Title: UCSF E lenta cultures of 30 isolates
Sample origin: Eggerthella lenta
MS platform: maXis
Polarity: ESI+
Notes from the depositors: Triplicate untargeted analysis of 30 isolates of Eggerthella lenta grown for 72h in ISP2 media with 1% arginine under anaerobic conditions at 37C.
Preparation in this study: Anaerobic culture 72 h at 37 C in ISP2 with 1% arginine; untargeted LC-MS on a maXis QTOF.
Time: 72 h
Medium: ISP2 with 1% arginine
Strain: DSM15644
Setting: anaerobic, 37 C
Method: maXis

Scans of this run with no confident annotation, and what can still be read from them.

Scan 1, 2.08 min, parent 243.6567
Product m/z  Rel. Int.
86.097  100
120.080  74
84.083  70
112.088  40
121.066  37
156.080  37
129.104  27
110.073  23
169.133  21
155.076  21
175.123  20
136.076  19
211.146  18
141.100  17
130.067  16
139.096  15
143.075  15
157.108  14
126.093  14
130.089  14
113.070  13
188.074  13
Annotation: No confident match or formula.

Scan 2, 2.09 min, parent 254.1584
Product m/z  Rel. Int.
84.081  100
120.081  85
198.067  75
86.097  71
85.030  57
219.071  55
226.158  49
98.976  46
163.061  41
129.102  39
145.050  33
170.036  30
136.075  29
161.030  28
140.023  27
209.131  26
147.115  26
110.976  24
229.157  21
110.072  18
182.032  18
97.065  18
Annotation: Low-mass fragments fit 120.081 C8H10N+, 86.097 C5H12N+, 84.081 C5H10N+. Possible markers: 120.081 (phenylalanine immonium), 86.097 (leucine or isoleucine immonium), 84.081 (lysine or pipecolate immonium).

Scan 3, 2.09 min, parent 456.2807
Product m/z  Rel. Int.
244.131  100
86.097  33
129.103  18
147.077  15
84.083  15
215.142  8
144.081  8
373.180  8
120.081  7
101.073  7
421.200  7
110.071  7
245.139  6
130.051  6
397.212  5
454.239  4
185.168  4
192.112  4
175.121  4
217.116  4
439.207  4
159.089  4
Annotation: Likely formula C21H37N5O6 ([M+H]+, ion C21H38N5O6+). This scan alone may not settle the call.

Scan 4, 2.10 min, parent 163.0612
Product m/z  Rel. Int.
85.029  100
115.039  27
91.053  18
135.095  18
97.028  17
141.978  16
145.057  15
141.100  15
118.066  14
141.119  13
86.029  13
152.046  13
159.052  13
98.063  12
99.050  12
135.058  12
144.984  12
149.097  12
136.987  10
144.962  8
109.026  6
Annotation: Ion formula probably C6H11O5+. Much of the strong signal is not assigned to this ion.

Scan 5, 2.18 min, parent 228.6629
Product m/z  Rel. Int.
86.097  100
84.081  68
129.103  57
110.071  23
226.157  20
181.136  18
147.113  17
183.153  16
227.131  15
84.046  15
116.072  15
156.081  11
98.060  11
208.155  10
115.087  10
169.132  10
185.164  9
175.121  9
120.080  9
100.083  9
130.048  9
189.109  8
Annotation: No confident match or formula.

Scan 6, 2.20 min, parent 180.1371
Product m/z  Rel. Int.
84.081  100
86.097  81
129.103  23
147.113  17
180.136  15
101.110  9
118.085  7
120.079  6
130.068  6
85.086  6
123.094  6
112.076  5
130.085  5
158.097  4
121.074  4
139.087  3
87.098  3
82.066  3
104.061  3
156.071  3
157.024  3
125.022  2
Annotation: Low-mass fragments fit 112.076 C6H10NO+, 86.097 C5H12N+, 84.081 C5H10N+. Possible markers: 86.097 (leucine or isoleucine immonium), 84.081 (lysine or pipecolate immonium).

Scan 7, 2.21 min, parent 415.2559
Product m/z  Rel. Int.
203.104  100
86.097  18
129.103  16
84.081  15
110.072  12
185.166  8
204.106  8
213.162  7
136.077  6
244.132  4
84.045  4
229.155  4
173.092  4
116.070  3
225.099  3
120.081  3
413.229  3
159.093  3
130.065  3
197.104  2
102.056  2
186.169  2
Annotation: Ion formula probably C19H35N4O6+. This scan alone may not settle the call.

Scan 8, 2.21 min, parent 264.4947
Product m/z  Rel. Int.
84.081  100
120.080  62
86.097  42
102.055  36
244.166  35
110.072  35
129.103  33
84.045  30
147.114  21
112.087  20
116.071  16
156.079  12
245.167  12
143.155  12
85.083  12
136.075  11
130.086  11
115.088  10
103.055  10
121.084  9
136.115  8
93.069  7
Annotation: Not annotated.
